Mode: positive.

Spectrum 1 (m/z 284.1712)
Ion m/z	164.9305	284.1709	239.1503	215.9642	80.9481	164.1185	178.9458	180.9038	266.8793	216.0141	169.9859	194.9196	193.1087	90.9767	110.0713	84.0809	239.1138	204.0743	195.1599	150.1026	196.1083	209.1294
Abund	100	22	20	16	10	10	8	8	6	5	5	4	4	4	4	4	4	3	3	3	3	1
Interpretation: Ion formula probably C12H22N5O3+. This spectrum alone may not be enough to confirm it. Some main peaks are unassigned, so the spectrum may be mixed. Eluted at 14 s.
